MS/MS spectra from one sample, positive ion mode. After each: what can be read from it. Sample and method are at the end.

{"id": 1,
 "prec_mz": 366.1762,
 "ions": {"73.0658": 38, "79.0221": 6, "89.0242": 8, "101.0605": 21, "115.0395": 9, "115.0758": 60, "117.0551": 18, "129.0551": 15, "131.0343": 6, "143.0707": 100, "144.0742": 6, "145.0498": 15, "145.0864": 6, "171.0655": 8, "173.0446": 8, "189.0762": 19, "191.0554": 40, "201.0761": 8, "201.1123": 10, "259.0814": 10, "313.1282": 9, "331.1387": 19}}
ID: Low-mass fragments fit 117.0551 C5H9O3+, 115.0395 C5H7O3+, 101.0605 C5H9O2+, 89.0242 C3H5O3+, 73.0658 C4H9O+. Elutes at 4.0 min.

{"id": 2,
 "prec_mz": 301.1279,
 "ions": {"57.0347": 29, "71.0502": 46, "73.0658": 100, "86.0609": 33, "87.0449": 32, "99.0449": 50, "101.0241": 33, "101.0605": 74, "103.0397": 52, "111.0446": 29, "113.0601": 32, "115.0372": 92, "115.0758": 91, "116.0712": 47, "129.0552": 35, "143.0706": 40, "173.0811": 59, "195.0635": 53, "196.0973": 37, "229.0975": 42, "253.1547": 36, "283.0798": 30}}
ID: Low-mass fragments fit 116.0712 C5H10NO2+, 103.0397 C4H7O3+, 101.0605 C5H9O2+, 101.0241 C4H5O3+, 99.0449 C5H7O2+, 87.0449 C4H7O2+, 86.0609 C4H8NO+, 73.0658 C4H9O+, 71.0502 C4H7O+, 57.0347 C3H5O+. Elutes at 4.0 min.

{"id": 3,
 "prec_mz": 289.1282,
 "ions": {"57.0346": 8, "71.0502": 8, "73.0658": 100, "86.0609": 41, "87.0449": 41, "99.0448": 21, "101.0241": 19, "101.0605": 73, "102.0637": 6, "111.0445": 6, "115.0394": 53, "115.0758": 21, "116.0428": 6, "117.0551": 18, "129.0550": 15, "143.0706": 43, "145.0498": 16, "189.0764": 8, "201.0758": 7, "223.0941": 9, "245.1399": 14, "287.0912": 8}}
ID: Neutral losses: CO2 to 245.1399. Low-mass fragments fit 117.0551 C5H9O3+, 115.0394 C5H7O3+, 101.0605 C5H9O2+, 101.0241 C4H5O3+, 99.0448 C5H7O2+, 87.0449 C4H7O2+, 86.0609 C4H8NO+, 73.0658 C4H9O+, 71.0502 C4H7O+, 57.0346 C3H5O+. Elutes at 4.0 min.

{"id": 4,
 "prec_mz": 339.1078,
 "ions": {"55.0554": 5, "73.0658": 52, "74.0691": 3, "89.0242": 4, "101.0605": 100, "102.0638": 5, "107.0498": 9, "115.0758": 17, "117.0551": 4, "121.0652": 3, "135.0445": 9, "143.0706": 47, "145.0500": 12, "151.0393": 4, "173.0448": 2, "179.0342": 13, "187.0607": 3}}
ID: Ion formula probably C16H19O8+. This ion alone may not settle the call. (p = 0.70). Elutes at 4.0 min.
Peak formulas, by exact mass: 179.0342 C9H7O4+; 151.0393 C8H7O3+; 145.0500 C6H9O4+; 135.0445 C8H7O2+; 117.0551 C5H9O3+; 115.0758 C6H11O2+; 107.0498 C7H7O+; 101.0605 C5H9O2+; 73.0658 C4H9O+; 55.0554 C4H7+

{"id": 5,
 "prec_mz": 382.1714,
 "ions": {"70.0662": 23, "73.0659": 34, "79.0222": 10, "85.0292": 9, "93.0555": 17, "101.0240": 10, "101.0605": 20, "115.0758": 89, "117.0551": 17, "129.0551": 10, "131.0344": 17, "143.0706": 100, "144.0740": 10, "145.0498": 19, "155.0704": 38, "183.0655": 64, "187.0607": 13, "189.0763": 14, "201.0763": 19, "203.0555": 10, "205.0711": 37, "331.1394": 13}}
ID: Low-mass fragments fit 117.0551 C5H9O3+, 101.0605 C5H9O2+, 101.0240 C4H5O3+, 93.0555 C3H9O3+, 85.0292 C4H5O2+, 73.0659 C4H9O+, 70.0662 C4H8N+. Commonly read as 70.0662 (proline immonium), though other structures fit. Elutes at 4.0 min.

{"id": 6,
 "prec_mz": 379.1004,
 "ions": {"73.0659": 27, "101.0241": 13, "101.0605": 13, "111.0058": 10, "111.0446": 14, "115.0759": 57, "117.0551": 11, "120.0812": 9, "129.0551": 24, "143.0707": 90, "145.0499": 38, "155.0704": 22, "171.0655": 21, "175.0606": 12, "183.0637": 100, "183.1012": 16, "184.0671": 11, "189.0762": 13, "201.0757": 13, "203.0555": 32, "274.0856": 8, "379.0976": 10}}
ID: Low-mass fragments fit 120.0812 C8H10N+, 117.0551 C5H9O3+, 101.0605 C5H9O2+, 101.0241 C4H5O3+, 73.0659 C4H9O+. Formula candidates: C16H20NaO9+ (score 0.18, explains 94%); C12H20N4O8P+ (score 0.09, explains 97%). Elutes at 4.0 min.

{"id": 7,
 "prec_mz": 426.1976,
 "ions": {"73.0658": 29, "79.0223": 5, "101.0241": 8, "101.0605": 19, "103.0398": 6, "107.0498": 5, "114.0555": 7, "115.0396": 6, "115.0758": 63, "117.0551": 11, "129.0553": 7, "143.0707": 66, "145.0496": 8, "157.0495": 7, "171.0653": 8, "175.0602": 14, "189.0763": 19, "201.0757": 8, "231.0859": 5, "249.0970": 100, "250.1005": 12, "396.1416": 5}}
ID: Low-mass fragments fit 117.0551 C5H9O3+, 115.0396 C5H7O3+, 114.0555 C5H8NO2+, 103.0398 C4H7O3+, 101.0605 C5H9O2+, 101.0241 C4H5O3+, 73.0658 C4H9O+. Elutes at 4.0 min.

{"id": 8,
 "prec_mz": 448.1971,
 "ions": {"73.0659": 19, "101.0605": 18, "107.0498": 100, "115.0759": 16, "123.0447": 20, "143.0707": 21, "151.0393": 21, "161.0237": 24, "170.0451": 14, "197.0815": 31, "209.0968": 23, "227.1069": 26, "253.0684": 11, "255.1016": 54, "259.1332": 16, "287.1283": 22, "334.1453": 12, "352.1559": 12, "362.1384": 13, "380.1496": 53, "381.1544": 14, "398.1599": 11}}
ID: Ion C23H30NO8+, likely [M+H]+ of C23H29NO8; structure open. (p = 0.85). Elutes at 4.0 min.
Peak formulas, by exact mass: 398.1599 C22H24NO6+; 380.1496 C22H22NO5+; 362.1384 C22H20NO4+; 352.1559 C21H22NO4+; 334.1453 C21H20NO3+; 287.1283 C17H19O4+; 259.1332 C16H19O3+; 255.1016 C16H15O3+; 227.1069 C15H15O2+; 209.0968 C15H13O+; 197.0815 C10H13O4+; 170.0451 C7H8NO4+; 161.0237 C9H5O3+; 151.0393 C8H7O3+; 123.0447 C7H7O2+; 115.0759 C6H11O2+; 107.0498 C7H7O+; 101.0605 C5H9O2+; 73.0659 C4H9O+

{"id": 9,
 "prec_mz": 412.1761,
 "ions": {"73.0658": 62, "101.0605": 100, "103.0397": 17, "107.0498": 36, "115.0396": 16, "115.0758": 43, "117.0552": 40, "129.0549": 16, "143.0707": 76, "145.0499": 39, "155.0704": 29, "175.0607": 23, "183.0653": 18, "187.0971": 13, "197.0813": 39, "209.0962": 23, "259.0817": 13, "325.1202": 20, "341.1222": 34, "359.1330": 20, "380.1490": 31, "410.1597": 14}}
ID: Neutral losses: C8H13NO5 to 209.0962. Formula candidates: C23H26NO6+ (score 0.63, explains 87%). If right, neutral C23H25NO6, [M+H]+. If C23H26NO6+: fragment formulas: 380.1490 C22H22NO5+, 209.0962 C15H13O+, 197.0813 C10H13O4+, 187.0971 C9H15O4+, 183.0653 C9H11O4+, 175.0607 C7H11O5+, 155.0704 C8H11O3+, 145.0499 C6H9O4+, 129.0549 C6H9O3+, 117.0552 C5H9O3+, 115.0758 C6H11O2+, 115.0396 C5H7O3+, 107.0498 C7H7O+, 103.0397 C4H7O3+, 101.0605 C5H9O2+, 73.0658 C4H9O+. Elutes at 4.0 min.

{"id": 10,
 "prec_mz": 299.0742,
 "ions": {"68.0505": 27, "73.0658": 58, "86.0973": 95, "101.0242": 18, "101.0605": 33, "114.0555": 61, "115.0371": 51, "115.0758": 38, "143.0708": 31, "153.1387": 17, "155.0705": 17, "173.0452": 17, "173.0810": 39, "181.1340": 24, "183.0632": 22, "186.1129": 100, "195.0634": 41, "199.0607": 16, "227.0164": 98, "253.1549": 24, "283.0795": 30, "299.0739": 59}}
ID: Low-mass fragments fit 114.0555 C5H8NO2+, 101.0605 C5H9O2+, 101.0242 C4H5O3+, 86.0973 C5H12N+, 73.0658 C4H9O+, 68.0505 C4H6N+. Commonly read as 86.0973 (leucine or isoleucine immonium), though other structures fit. Elutes at 4.0 min.

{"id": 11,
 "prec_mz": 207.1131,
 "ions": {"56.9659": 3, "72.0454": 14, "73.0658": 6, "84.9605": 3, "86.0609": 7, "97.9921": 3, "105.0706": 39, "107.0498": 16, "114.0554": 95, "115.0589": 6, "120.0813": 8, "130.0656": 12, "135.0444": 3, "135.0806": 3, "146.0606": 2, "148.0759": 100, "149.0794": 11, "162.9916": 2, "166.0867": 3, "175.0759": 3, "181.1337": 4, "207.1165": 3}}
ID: [M+H]+ of C11H14N2O2; best candidate, uncertain: N-Acetylkynuramine, CC(=O)NCCC(=O)c1ccccc1N. (p = 0.62). Elutes at 4.1 min.
Candidates for C11H14N2O2 [M+H]+, with the chance of each: N-Acetylkynuramine, CC(=O)NCCC(=O)c1ccccc1N 62%; something else 38%
Peak formulas, by exact mass: 148.0759 C9H10NO+; 130.0656 C9H8N+; 120.0813 C8H10N+; 114.0554 C5H8NO2+; 107.0498 C7H7O+; 105.0706 C8H9+; 86.0609 C4H8NO+; 73.0658 C4H9O+; 72.0454 C3H6NO+

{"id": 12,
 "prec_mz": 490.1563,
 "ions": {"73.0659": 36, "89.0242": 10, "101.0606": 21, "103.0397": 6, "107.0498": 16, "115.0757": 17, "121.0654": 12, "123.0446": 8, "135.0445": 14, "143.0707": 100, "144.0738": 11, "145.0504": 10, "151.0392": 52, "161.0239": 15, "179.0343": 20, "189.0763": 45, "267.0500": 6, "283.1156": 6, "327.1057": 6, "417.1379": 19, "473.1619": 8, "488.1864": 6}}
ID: Low-mass fragments fit 107.0498 C7H7O+, 103.0397 C4H7O3+, 101.0606 C5H9O2+, 89.0242 C3H5O3+, 73.0659 C4H9O+. Elutes at 4.1 min.

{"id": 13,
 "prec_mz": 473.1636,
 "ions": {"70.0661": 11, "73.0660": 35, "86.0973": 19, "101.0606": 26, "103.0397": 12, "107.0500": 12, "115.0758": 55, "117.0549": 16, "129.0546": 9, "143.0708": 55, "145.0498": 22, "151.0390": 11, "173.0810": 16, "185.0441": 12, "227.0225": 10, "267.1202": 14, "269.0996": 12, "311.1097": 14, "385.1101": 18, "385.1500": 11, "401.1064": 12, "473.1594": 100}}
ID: Low-mass fragments fit 117.0549 C5H9O3+, 107.0500 C7H7O+, 103.0397 C4H7O3+, 101.0606 C5H9O2+, 86.0973 C5H12N+, 73.0660 C4H9O+, 70.0661 C4H8N+. Commonly read as 86.0973 (leucine or isoleucine immonium), 70.0661 (proline immonium), though other structures fit. Elutes at 4.1 min.

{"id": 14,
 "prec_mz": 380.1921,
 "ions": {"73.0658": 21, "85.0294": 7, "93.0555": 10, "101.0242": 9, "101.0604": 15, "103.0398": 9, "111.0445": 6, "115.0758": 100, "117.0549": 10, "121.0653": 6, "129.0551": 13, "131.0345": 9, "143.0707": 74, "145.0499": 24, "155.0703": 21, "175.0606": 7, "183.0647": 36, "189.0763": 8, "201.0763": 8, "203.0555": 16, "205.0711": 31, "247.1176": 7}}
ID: Ion C16H30NO9+, likely [M+NH4]+ of C16H26O9; structure open. This scan alone may not settle the call. (p = 0.72). Elutes at 4.1 min.
Peak formulas, by exact mass: 247.1176 C11H19O6+; 205.0711 C8H13O6+; 203.0555 C8H11O6+; 201.0763 C9H13O5+; 189.0763 C8H13O5+; 175.0606 C7H11O5+; 155.0703 C8H11O3+; 145.0499 C6H9O4+; 131.0345 C5H7O4+; 129.0551 C6H9O3+; 121.0653 C8H9O+; 117.0549 C5H9O3+; 115.0758 C6H11O2+; 111.0445 C6H7O2+; 103.0398 C4H7O3+; 101.0604 C5H9O2+; 101.0242 C4H5O3+; 93.0555 C3H9O3+; 85.0294 C4H5O2+; 73.0658 C4H9O+

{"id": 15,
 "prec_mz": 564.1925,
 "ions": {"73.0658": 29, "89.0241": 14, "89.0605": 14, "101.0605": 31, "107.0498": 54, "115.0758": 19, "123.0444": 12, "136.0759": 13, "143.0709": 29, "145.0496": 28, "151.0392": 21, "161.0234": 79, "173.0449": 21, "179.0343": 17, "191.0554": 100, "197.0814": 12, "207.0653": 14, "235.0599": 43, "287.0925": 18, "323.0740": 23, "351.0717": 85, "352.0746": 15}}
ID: Low-mass fragments fit 101.0605 C5H9O2+, 89.0605 C4H9O2+, 89.0241 C3H5O3+, 73.0658 C4H9O+. Elutes at 4.1 min.

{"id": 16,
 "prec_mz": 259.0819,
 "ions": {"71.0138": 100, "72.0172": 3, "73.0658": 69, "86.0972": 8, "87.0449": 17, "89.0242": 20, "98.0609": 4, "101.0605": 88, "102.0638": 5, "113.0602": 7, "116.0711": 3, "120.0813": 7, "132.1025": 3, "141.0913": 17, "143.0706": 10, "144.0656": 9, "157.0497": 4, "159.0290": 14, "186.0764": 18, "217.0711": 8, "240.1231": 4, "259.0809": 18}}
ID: Formula candidates: C11H15O7+ (score 0.57, explains 71%); C12H11N4O3+ (score 0.39, explains 75%). If right, neutral C11H14O7, [M+H]+. If C11H15O7+: fragments: 217.0711 C9H13O6+, 159.0290 C6H7O5+, 141.0913 C8H13O2+, 113.0602 C6H9O2+, 101.0605 C5H9O2+, 89.0242 C3H5O3+, 87.0449 C4H7O2+, 73.0658 C4H9O+, 71.0138 C3H3O2+. Elutes at 4.1 min.

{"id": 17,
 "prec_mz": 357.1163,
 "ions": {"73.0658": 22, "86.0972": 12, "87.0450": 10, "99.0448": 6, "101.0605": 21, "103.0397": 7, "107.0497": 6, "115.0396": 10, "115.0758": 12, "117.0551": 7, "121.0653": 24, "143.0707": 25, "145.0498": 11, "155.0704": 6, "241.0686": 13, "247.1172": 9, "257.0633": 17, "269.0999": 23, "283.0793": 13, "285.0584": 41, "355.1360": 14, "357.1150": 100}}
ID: Low-mass fragments fit 117.0551 C5H9O3+, 115.0396 C5H7O3+, 103.0397 C4H7O3+, 101.0605 C5H9O2+, 99.0448 C5H7O2+, 87.0450 C4H7O2+, 86.0972 C5H12N+, 73.0658 C4H9O+. Commonly read as 86.0972 (leucine or isoleucine immonium), though other structures fit. Elutes at 4.1 min.

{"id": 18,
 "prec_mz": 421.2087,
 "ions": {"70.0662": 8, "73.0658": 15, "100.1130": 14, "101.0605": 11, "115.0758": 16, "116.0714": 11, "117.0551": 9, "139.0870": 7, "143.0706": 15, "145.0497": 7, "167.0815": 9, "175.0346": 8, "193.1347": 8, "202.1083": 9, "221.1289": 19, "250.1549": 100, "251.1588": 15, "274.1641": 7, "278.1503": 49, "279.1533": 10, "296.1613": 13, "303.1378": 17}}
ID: Low-mass fragments fit 117.0551 C5H9O3+, 116.0714 C5H10NO2+, 101.0605 C5H9O2+, 100.1130 C6H14N+, 73.0658 C4H9O+, 70.0662 C4H8N+. Elutes at 4.1 min.

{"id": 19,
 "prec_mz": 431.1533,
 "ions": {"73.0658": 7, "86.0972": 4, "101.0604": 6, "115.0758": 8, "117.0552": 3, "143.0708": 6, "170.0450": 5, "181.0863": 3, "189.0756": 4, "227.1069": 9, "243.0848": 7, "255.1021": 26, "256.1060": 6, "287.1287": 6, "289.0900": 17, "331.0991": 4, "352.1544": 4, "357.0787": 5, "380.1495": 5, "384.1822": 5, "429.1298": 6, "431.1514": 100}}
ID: Low-mass fragments fit 117.0552 C5H9O3+, 101.0604 C5H9O2+, 86.0972 C5H12N+, 73.0658 C4H9O+. Elutes at 4.1 min.

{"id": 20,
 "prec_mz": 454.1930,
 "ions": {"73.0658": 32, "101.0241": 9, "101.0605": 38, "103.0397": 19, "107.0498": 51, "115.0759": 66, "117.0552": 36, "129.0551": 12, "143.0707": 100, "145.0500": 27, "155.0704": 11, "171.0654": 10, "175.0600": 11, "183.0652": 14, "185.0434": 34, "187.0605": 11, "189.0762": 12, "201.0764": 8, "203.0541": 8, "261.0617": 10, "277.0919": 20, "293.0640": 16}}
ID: Low-mass fragments fit 117.0552 C5H9O3+, 107.0498 C7H7O+, 103.0397 C4H7O3+, 101.0605 C5H9O2+, 101.0241 C4H5O3+, 73.0658 C4H9O+. Elutes at 4.1 min.

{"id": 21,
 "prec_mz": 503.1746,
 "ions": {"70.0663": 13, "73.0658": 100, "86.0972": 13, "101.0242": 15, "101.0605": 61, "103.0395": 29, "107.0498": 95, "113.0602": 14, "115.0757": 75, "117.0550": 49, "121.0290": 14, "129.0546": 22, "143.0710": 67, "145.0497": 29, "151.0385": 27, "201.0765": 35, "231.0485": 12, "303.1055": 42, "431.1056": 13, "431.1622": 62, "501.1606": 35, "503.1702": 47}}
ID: Low-mass fragments fit 117.0550 C5H9O3+, 103.0395 C4H7O3+, 101.0605 C5H9O2+, 101.0242 C4H5O3+, 86.0972 C5H12N+, 73.0658 C4H9O+, 70.0663 C4H8N+. Elutes at 4.1 min.

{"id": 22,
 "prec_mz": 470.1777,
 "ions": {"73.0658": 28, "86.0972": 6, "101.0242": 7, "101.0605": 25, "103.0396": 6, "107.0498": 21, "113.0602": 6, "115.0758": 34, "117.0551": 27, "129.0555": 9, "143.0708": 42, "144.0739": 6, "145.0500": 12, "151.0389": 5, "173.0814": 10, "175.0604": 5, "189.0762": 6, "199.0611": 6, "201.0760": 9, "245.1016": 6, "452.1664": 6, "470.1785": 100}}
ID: Low-mass fragments fit 129.0555 C6H9O3+, 117.0551 C5H9O3+, 107.0498 C7H7O+, 103.0396 C4H7O3+, 101.0605 C5H9O2+, 101.0242 C4H5O3+, 86.0972 C5H12N+, 73.0658 C4H9O+. Formula candidates: C25H28NO8+ (score 0.38, explains 93%); C23H29NNaO8+ (score 0.25, explains 93%). Elutes at 4.1 min.

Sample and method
Organism: Fusarium fujikuroi
Acquired on: Q Exactive
Treatment: conditioned medium of R. solanacearum ΔrmyA mutant (no ralsolamycin)
Material: culture extract
Medium: high-nitrogen ICI medium (60 mM NH4NO3)
Data set: Fusarium
Repository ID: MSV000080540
